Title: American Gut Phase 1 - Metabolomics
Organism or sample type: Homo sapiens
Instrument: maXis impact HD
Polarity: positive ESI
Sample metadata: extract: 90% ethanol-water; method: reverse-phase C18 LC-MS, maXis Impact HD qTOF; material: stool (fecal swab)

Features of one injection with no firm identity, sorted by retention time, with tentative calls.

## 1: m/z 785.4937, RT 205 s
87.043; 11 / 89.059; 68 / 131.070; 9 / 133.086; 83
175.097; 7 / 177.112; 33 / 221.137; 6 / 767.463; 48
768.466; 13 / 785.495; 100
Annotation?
[M+NH4]+ of C34H70O18, probably HO-PEG17-OH, OCCOCCOCCOCCOCCOCCOCCOCCOCCOCCOCCOCCOCCOCCOCCOCCOCCO. What was isolated is the M+1 isotope of that ion.

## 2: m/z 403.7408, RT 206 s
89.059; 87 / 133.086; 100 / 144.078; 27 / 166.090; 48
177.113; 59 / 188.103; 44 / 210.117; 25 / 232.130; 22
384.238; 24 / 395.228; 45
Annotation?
Small ions: 89.059 C4H9O2+.

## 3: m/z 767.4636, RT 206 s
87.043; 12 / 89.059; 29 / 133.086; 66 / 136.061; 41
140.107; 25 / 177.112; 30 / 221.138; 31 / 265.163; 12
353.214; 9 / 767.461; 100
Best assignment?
Tentatively HO-PEG17-OH, OCCOCCOCCOCCOCCOCCOCCOCCOCCOCCOCCOCCOCCOCCOCCOCCOCCO (C34H70O18, [M+H]+). Likely class: Organooxygen compounds. This scan alone may not settle the call.
Chance of each structure for C34H70O18 [M+H]+: 51% HO-PEG17-OH, OCCOCCOCCOCCOCCOCCOCCOCCOCCOCCOCCOCCOCCOCCOCCOCCOCCO | 49% not listed
Annotated peaks: 767.461 precursor | 265.163 C12H25O6+ | 221.138 C10H21O5+ | 89.059 C4H9O2+ | 87.043 C4H7O2+

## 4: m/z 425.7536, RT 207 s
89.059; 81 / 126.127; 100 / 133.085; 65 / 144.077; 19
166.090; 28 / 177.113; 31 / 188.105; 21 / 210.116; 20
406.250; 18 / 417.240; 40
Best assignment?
Small ions: 126.127 C8H16N+, 89.059 C4H9O2+.

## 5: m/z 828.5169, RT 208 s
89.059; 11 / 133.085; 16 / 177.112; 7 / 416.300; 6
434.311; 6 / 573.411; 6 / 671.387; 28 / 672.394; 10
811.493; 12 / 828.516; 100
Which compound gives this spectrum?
Tentative composition C36H78NO19+. This scan alone may not settle the call.

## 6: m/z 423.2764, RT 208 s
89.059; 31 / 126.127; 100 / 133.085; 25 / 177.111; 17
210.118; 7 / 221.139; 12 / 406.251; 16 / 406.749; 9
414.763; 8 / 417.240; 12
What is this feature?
Small ions: 126.127 C8H16N+, 89.059 C4H9O2+.

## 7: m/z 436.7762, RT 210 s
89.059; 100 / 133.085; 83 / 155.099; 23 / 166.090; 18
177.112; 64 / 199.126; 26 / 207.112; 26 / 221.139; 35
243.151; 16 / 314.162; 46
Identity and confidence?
Small ions: 89.059 C4H9O2+.

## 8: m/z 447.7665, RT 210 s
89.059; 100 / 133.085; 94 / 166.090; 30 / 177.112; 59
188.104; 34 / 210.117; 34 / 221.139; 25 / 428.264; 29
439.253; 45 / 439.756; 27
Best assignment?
Small ions: 89.059 C4H9O2+.

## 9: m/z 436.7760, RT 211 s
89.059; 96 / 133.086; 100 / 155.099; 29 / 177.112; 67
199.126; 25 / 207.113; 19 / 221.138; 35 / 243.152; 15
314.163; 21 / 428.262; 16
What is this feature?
Small ions: 89.059 C4H9O2+.

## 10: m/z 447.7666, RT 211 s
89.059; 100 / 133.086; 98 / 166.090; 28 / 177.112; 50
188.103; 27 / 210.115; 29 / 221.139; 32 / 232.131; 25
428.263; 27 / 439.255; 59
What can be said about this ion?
Small ions: 89.059 C4H9O2+.

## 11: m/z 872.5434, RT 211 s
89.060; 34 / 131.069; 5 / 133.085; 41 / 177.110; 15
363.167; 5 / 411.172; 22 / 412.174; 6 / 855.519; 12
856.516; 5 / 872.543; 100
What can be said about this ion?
Tentatively OCCOCCOCCOCCOCCOCCOCCOCCOCCOCCOCCOCCOCCOCCOCCOCCOCCOCCOCCO (C38H78O20, [M+NH4]+). Likely class: Organooxygen compounds.
Chance of each structure for C38H78O20 [M+NH4]+: 64% OCCOCCOCCOCCOCCOCCOCCOCCOCCOCCOCCOCCOCCOCCOCCOCCOCCOCCOCCO | 36% not listed
Annotated peaks: 872.543 precursor | 363.167 C19H25NO6+• | 89.060 C4H9O2+

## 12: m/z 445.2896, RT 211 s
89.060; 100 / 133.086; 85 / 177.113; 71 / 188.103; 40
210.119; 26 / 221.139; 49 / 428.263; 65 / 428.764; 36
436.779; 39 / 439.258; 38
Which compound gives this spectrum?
Mass differences fit NH3 to 428.263. Small ions: 89.060 C4H9O2+.

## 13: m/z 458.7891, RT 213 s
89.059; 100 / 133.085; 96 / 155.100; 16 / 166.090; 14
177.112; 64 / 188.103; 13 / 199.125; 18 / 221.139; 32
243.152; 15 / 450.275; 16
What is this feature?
Small ions: 89.059 C4H9O2+.

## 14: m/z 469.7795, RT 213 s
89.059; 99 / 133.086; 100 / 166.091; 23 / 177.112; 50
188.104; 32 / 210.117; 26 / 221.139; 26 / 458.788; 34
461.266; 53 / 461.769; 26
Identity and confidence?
Small ions: 89.059 C4H9O2+.

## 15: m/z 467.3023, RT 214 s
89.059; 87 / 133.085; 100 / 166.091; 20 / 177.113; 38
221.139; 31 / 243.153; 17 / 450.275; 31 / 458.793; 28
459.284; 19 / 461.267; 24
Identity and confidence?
Tentative composition C26H43O7+. This scan alone may not settle the call.
